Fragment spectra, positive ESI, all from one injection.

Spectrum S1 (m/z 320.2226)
166.0857 100 C9H12NO2+
120.0738 17
149.0603 16 C9H9O2+
164.9288 13
95.0873 13 C7H11+
166.0424 10
255.0495 7
302.2245 6
C19H30NO3+; most likely C19H29NO3 as [M+H]+. No structure assigned. Confidence 0.79. RT 5.8 min.
Candidates for C19H29NO3 [M+H]+, with the chance of each: 0.12 Phe-C10:0, CCCCCCCCCC(=O)NC(Cc1ccccc1)C(=O)O; 0.05 Cc1ccc(C(C)C)c(OCC(=O)NC2CCC(CO)CC2)c1; 0.04 2-(3,7-dimethyloctanoylamino)-3-phenylpropanoic acid, CC(C)CCCC(C)CC(=O)NC(Cc1ccccc1)C(=O)O; 0.79 none of these

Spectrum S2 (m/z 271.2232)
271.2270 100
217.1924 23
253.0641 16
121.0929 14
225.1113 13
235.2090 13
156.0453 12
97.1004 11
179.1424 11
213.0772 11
Tentative composition C16H31O3+. A better scan would help confirm this. RT 5.9 min.

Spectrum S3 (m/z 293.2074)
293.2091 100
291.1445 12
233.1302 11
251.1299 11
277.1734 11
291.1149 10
Tentative composition C18H29O3+. A better scan would help confirm this. RT 5.9 min.

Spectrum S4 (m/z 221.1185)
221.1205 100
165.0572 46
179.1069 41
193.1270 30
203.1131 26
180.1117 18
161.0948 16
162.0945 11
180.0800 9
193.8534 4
Mass differences fit C2H2O to 179.1069, C4H8 to 165.0572. RT 6.0 min.

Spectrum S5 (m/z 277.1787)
221.1175 100 C13H17O3+ (loss of C4H8)
277.1798 63 precursor
203.1058 44 C13H15O2+ (loss of C4H10O)
161.0975 40 C11H13O+
165.0575 34
222.1117 20
175.1114 17 C12H15O+
179.1108 14
211.1437 10
166.0635 10
Composition C17H25O3+; not identified further. A better scan would help confirm this. Confidence 0.96. RT 6.0 min.

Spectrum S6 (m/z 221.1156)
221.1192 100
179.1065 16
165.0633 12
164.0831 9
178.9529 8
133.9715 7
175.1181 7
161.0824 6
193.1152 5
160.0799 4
Tentative composition C13H17O3+. A better scan would help confirm this. RT 6.0 min.

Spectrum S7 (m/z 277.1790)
221.1150 100 C13H17O3+ (loss of C4H8)
80.9467 22
203.0837 22
218.1026 22
222.1053 21
207.1150 19 C16H15+ (loss of CH10O3)
222.1267 15
193.1221 14 C12H17O2+ (loss of C5H8O)
165.0564 14 C9H9O3+
203.1044 13 C13H15O2+ (loss of C4H10O)
Tentative composition C17H25O3+. Confidence 0.79. RT 6.0 min.

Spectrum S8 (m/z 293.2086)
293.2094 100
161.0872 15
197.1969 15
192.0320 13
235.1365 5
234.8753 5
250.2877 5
Tentative composition C18H29O3+. A better scan would help confirm this. RT 6.1 min.

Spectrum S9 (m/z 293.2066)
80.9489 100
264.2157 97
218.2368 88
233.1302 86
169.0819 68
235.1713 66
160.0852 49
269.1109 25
Tentative composition C18H29O3+. A better scan would help confirm this. RT 6.1 min.

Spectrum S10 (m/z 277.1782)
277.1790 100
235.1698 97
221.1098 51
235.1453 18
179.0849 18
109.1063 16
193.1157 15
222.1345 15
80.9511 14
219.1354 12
Tentative composition C17H25O3+. A better scan would help confirm this. RT 6.1 min.

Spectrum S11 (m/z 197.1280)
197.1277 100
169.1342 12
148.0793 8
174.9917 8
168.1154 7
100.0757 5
C10H17N2O2+; most likely C10H16N2O2 as [M+H]+. No structure assigned. RT 6.2 min.

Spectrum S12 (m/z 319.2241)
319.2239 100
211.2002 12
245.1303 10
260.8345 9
Composition C18H32NaO3+; not identified further. Another ion of the same compound would help confirm this. RT 6.3 min.

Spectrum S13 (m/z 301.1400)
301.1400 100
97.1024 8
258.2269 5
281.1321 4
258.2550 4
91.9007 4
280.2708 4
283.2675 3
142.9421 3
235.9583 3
Tentative composition C16H22NaO4+. A better scan would help confirm this. RT 6.3 min.

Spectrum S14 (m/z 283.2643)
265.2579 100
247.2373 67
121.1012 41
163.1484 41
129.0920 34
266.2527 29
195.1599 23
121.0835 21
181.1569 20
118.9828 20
Not annotated. RT 6.4 min.

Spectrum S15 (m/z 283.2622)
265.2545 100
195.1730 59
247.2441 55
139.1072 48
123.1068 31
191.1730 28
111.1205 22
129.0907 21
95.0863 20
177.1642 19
Composition C18H35O2+; not identified further. Some main peaks are unassigned, so the spectrum may be mixed. RT 6.4 min.

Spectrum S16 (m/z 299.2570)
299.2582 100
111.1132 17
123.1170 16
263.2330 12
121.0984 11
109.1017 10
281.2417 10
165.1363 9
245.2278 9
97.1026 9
Tentative composition C18H35O3+. RT 6.5 min.

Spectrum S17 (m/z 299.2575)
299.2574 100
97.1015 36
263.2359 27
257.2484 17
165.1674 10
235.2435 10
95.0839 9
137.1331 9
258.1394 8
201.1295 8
C18H35O3+; most likely C18H34O3 as [M+H]+. No structure assigned. RT 6.5 min.

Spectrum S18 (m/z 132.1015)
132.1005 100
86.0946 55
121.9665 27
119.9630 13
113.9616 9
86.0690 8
C6H14NO2+; most likely C6H13NO2 as [M+H]+. No structure assigned. RT 6.7 min.

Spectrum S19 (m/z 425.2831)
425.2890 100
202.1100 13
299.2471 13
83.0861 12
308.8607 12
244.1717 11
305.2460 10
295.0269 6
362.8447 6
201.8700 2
Tentative composition C22H42NaO6+. Another ion of the same compound would help confirm this. RT 6.8 min.

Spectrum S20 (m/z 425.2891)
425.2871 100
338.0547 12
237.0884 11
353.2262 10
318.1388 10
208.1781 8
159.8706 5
Tentative composition C22H42NaO6+. Another ion of the same compound would help confirm this. RT 6.9 min.

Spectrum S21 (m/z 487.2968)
375.1711 100 C21H28O4P+
431.2379 62 C25H36O4P+ (loss of C4H8)
487.2955 60 precursor
263.0450 53 C13H12O4P+
319.1115 38 C17H20O4P+
432.2416 25
376.1730 12
264.0467 11
321.2271 6
395.0365 6
Tentatively CC(C)(C)c1cc2c(c(C(C)(C)C)c1)OP(=O)(O)Oc1c(cc(C(C)(C)C)cc1C(C)(C)C)C2 (C29H43O4P, [M+H]+). Likely class: Organic phosphoric acids and derivatives. Confidence 0.54. RT 6.9 min.
Candidates for C29H43O4P [M+H]+, with the chance of each: 0.54 CC(C)(C)c1cc2c(c(C(C)(C)C)c1)OP(=O)(O)Oc1c(cc(C(C)(C)C)cc1C(C)(C)C)C2; 0.03 COP1(=O)Oc2c(cc(C(C)(C)C)cc2C(C)(C)C)-c2cc(C(C)(C)C)cc(C(C)(C)C)c2O1; 0.03 CC(C)(C)c1cc(C(C)(C)C)c2cc1Cc1cc(c(C(C)(C)C)cc1C(C)(C)C)OP(=O)(O)O2; 0.40 none of these

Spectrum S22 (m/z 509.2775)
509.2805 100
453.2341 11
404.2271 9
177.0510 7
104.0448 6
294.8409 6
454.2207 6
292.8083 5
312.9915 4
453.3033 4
Tentative composition C29H43NaO4P+. Another ion of the same compound would help confirm this. RT 6.9 min.

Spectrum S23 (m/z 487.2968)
487.2991 100 precursor
431.2328 72 C25H36O4P+ (loss of C4H8)
319.1078 55 C17H20O4P+
133.1013 31 C10H13+
432.2404 24
91.0526 24 C7H7+
375.1833 24
263.0468 22
485.2817 19
171.1002 17
Tentatively CC(C)(C)c1cc2c(c(C(C)(C)C)c1)OP(=O)(O)Oc1c(cc(C(C)(C)C)cc1C(C)(C)C)C2 (C29H43O4P, [M+H]+). Likely class: Organic phosphoric acids and derivatives. A better scan would help confirm this. Confidence 0.51. RT 7.0 min.
Candidates for C29H43O4P [M+H]+, with the chance of each: 0.51 CC(C)(C)c1cc2c(c(C(C)(C)C)c1)OP(=O)(O)Oc1c(cc(C(C)(C)C)cc1C(C)(C)C)C2; 0.03 COP1(=O)Oc2c(cc(C(C)(C)C)cc2C(C)(C)C)-c2cc(C(C)(C)C)cc(C(C)(C)C)c2O1; 0.03 CC(C)(C)c1cc(C(C)(C)C)c2cc1Cc1cc(c(C(C)(C)C)cc1C(C)(C)C)OP(=O)(O)O2; 0.43 none of these

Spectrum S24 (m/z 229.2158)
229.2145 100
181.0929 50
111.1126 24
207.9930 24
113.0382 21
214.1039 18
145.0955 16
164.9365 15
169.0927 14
Composition C14H29O2+; not identified further. A better scan would help confirm this. RT 7.0 min.

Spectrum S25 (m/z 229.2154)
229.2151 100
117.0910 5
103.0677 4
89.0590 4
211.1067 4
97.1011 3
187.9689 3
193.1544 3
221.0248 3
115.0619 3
Tentative composition C14H29O2+. RT 7.0 min.

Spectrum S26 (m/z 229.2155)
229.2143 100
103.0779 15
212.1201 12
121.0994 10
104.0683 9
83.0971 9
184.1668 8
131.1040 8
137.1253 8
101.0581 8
Tentative composition C14H29O2+. A better scan would help confirm this. RT 7.0 min.

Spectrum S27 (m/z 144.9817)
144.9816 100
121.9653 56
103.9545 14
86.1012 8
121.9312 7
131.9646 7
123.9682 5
Likely inorganic or metal-containing ion. Confidence 0.80. RT 7.1 min.

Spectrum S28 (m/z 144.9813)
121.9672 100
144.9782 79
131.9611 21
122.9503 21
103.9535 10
Likely inorganic or metal-containing ion. Confidence 0.80. RT 7.1 min.

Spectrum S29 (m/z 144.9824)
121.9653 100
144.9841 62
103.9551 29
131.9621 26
Tentative composition C5H2N2NaS+. A better scan would help confirm this. Some main peaks are unassigned, so the spectrum may be mixed. RT 7.1 min.

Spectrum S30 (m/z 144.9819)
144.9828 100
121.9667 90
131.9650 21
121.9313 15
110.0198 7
Tentative composition C5H2N2NaS+. A better scan would help confirm this. Some main peaks are unassigned, so the spectrum may be mixed. RT 7.2 min.

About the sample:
Source: Staphylococcus epidermidis
Instrument: maXis
Study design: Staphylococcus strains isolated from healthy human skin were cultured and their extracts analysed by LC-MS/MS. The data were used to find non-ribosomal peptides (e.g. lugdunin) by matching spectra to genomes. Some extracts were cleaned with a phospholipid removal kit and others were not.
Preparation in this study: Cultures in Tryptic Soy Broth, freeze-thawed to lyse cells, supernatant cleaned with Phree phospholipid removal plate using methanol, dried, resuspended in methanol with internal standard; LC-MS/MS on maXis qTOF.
Material: bacterial culture supernatant extract
Setting: healthy human skin isolate
Extract: methanol
Medium: Tryptic Soy Broth
Title: Staphylococcus healthy skin isolates
